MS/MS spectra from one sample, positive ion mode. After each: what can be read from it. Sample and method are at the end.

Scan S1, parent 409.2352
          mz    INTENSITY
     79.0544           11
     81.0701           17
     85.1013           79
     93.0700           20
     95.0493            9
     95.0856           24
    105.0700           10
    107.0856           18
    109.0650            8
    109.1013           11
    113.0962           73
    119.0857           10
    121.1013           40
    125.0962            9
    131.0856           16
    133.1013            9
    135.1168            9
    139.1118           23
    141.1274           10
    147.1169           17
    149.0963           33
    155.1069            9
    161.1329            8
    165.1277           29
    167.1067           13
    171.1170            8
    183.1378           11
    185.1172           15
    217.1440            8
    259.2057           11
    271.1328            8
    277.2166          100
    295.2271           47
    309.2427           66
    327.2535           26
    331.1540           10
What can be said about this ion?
Formula candidates: C19H38O7P+ (100% of fragment height). Top candidate: [M+H]+ of C19H37O7P. Under C19H38O7P+: fragments: 309.2427 C19H33O3+, 277.2166 C18H29O2+, 113.0962 C7H13O+, 85.1013 C6H13+. Retention 8.0 min.

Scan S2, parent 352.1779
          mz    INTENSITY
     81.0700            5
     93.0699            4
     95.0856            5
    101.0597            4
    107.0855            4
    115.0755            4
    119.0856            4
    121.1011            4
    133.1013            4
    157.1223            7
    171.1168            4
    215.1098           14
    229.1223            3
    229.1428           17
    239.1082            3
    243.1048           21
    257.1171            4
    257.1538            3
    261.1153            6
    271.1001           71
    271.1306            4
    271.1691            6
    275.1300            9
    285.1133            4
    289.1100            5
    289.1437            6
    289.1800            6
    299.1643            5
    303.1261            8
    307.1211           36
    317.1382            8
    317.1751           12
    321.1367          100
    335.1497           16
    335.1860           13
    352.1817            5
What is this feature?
Neutral losses: CH5N to 321.1367, C2H7N to 307.1211. By mass alone: 157.1223 C9H17O2+, 95.0856 C7H11+. Formula candidates: C18H27ClN3O2+ (55% of fragment height); C15H30NO6S+ (65% of fragment height). Retention 7.7 min.

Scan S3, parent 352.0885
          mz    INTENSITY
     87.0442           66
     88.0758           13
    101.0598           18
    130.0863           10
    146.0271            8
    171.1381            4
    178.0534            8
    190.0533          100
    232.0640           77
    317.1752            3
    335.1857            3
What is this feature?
Formula candidates: C13H22NO6S2+ (87% of fragment height); C16H19ClN3O2S+ (80% of fragment height). Under C13H22NO6S2+: main product ions: 232.0640 C9H14NO4S+, 190.0533 C7H12NO3S+, 87.0442 C4H7O2+. Retention 9.1 min.

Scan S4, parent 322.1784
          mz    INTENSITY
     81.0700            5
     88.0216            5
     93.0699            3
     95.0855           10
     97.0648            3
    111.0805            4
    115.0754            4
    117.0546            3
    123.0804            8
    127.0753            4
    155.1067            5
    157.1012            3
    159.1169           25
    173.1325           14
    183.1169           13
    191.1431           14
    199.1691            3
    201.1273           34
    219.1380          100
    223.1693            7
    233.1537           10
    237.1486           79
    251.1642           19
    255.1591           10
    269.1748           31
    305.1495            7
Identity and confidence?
By mass alone: 173.1325 C13H17+, 159.1169 C12H15+, 155.1067 C9H15O2+, 123.0804 C8H11O+, 95.0855 C7H11+, 81.0700 C6H9+. Retention 9.6 min.

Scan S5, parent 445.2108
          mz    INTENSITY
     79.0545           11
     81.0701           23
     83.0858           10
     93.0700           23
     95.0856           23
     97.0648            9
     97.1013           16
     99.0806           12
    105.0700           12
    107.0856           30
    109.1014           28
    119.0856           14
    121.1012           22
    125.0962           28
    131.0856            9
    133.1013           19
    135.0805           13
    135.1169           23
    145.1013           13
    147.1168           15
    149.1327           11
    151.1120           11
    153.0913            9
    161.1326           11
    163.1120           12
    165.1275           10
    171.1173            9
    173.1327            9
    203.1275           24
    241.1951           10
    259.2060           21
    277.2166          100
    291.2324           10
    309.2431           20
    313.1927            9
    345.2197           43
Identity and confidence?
By mass alone: 135.1169 C10H15+, 125.0962 C8H13O+, 121.1012 C9H13+, 109.1014 C8H13+, 107.0856 C8H11+, 95.0856 C7H11+, 93.0700 C7H9+, 81.0701 C6H9+. Retention 9.3 min.

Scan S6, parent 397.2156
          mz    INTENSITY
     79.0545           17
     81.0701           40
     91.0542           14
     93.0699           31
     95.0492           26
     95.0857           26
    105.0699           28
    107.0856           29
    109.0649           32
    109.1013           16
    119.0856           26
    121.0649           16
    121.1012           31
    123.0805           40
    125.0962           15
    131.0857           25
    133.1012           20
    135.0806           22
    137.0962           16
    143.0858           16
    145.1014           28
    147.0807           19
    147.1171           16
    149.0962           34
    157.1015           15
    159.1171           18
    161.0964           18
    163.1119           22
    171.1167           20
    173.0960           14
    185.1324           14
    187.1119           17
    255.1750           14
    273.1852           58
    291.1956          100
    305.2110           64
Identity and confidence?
Main product ions: 305.2110 C19H29O3+, 291.1956 C18H27O3+. Best ion formula, uncertain: C20H33N2O4S+. Confidence 0.56. Retention 8.3 min.

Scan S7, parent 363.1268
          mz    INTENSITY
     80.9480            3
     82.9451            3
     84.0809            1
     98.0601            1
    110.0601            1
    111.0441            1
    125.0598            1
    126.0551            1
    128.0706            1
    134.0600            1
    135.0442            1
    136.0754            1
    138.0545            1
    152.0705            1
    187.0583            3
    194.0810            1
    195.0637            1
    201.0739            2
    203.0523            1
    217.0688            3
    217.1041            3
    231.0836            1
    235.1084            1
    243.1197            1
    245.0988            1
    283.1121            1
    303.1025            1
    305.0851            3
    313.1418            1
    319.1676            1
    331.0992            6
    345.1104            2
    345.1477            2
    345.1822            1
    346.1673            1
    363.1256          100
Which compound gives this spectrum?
Neutral losses: C5H8O4 to 231.0836, C6H10O4 to 217.0688, C6H10O5 to 201.0739. By mass alone: 152.0705 C8H10NO2+, 136.0754 C8H10NO+, 128.0706 C6H10NO2+, 126.0551 C6H8NO2+, 125.0598 C7H9O2+, 111.0441 C6H7O2+, 110.0601 C6H8NO+, 98.0601 C5H8NO+. Retention 0.7 min.

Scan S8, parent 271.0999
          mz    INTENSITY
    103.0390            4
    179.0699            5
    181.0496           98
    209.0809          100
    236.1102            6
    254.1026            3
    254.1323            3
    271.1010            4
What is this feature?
Reads as calcium adduct ion (CaC15H19O2+). Confidence 0.51. Retention 2.4 min.

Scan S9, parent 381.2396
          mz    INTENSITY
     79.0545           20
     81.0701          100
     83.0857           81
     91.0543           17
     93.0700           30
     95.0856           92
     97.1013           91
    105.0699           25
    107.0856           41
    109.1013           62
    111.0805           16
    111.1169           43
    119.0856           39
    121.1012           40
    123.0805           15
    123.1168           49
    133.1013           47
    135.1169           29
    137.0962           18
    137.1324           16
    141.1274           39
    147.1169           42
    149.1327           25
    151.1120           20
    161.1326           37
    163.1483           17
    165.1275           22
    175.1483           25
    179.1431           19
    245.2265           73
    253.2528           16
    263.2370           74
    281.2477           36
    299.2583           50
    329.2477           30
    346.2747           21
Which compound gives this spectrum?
By mass alone: 133.1013 C10H13+, 123.1168 C9H15+, 111.1169 C8H15+, 109.1013 C8H13+, 97.1013 C7H13+, 95.0856 C7H11+, 83.0857 C6H11+, 81.0701 C6H9+. Formula candidates: C18H38O6P+ (84% of fragment height); C20H33N2O5+ (91% of fragment height). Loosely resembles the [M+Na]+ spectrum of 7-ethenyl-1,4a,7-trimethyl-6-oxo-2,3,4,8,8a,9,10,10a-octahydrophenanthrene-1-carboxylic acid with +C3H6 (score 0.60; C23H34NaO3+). Retention 9.2 min.

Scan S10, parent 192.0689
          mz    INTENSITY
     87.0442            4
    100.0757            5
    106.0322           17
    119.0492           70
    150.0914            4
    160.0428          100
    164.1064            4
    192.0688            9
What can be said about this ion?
Neutral losses: CH4O to 160.0428. C7H14NO3S+; most likely C7H13NO3S as [M+H]+. No structure assigned. Confidence 0.71. Retention 5.7 min.

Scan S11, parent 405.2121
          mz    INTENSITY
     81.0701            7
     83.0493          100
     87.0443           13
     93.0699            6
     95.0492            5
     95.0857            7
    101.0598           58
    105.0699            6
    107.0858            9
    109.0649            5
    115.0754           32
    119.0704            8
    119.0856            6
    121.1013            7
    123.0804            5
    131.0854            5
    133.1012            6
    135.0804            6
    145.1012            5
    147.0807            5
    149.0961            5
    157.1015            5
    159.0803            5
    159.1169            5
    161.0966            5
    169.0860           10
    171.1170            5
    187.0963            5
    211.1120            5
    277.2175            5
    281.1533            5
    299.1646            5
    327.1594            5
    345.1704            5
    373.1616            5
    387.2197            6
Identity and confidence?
Assigned ions: 115.0754 C6H11O2+, 101.0598 C5H9O2+, 83.0493 C5H7O+. Best ion formula, uncertain: C19H33O9+. Confidence 0.54. Retention 9.1 min.
Ranked candidates for C19H32O9 [M+H]+: Breyniaionoside A, CC1CC(=O)CC(C)(C)C1(O)C=CC(CO)OC1OC(CO)C(O)C(O)C1O, p=0.29 | something else, p=0.71

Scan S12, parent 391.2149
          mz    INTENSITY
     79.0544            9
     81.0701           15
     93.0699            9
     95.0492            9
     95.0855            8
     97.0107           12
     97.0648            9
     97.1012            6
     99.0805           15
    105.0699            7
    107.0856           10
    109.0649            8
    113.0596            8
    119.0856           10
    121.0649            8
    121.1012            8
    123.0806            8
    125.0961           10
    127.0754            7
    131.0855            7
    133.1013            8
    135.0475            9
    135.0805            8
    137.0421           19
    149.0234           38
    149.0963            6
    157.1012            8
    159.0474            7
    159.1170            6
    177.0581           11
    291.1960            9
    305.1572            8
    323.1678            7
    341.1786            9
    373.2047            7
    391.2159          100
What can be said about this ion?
Neutral losses: H2O to 373.2047. Formula candidates: C19H35O6S+ (100% of fragment height). Top candidate: [M+H]+ of C19H34O6S. Under C19H35O6S+: fragments: 149.0234 C8H5O3+, 137.0421 C8H9S+. Retention 7.1 min.

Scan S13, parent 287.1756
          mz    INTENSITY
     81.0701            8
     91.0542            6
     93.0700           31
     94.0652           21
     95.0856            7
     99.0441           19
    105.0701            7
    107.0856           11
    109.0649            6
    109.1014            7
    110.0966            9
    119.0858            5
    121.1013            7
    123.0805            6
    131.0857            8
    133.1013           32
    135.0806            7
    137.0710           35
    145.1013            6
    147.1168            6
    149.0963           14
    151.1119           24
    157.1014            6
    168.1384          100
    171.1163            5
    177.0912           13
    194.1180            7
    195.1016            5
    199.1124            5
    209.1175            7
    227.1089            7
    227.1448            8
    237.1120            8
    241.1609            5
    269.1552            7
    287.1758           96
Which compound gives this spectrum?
Peaks explained: 168.1384 C10H18NO+, 137.0710 C7H9N2O+, 133.1013 C10H13+, 93.0700 C7H9+. Best ion formula, uncertain: C17H23N2O2+. Confidence 0.54. Retention 7.7 min.
Ranked candidates for C17H22N2O2 [M+H]+: CC1(C)OC2(C)CCC1C1C2N1C(=O)Nc1ccccc1, p=0.38 | something else, p=0.62

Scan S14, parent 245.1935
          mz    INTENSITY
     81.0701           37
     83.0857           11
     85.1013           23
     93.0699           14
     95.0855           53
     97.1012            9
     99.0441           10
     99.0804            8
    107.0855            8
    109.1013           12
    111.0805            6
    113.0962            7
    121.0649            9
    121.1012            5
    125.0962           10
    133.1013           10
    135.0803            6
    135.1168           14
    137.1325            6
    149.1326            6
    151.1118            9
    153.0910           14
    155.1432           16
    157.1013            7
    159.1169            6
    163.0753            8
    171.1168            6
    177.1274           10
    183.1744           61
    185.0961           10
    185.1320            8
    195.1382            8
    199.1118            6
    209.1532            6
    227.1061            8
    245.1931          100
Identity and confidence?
Peaks explained: 183.1744 C12H23O+, 155.1432 C10H19O+, 95.0855 C7H11+, 93.0699 C7H9+, 85.1013 C6H13+, 81.0701 C6H9+. Best ion formula, uncertain: C14H29OS+. Confidence 0.56. Retention 8.3 min.
Ranked candidates for C14H29OS [M]+: CCCCCCCCCC(=O)CC[S+](C)C (in silico), p=0.16 | something else, p=0.84

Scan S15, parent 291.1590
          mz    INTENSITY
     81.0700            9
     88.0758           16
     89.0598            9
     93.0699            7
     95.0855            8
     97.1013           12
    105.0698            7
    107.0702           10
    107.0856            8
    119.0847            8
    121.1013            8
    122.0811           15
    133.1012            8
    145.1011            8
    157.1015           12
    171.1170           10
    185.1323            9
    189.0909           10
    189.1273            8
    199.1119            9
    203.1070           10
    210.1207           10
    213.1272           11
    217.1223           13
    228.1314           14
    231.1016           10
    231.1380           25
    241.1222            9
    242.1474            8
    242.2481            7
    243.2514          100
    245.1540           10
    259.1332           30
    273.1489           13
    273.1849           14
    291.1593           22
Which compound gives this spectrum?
Neutral losses: H2O to 273.1489, CH4O to 259.1332, C2H4O2 to 231.1380. Composition C17H23O4+; not identified further. Retention 8.9 min.

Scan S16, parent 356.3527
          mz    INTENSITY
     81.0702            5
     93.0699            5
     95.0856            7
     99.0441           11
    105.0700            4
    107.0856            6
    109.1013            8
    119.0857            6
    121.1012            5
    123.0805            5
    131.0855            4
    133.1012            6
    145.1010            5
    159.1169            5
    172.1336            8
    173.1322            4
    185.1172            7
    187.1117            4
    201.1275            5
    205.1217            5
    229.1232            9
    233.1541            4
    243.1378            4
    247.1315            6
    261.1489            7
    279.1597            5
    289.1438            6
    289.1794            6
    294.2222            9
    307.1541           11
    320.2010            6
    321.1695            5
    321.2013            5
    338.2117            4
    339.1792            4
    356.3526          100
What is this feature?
Best ion formula, uncertain: C22H46NO2+. Another ion of the same compound would help confirm this. Retention 9.5 min.

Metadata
Source given for the study: environmental samples
Mass spectrometer: Q Exactive
Study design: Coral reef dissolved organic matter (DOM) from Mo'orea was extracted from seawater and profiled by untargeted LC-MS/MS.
Method: Q Exactive LC-MS/MS, PPL extract
Setting: coral reef, Mo'orea
Material: seawater DOM (PPL extract)
Title: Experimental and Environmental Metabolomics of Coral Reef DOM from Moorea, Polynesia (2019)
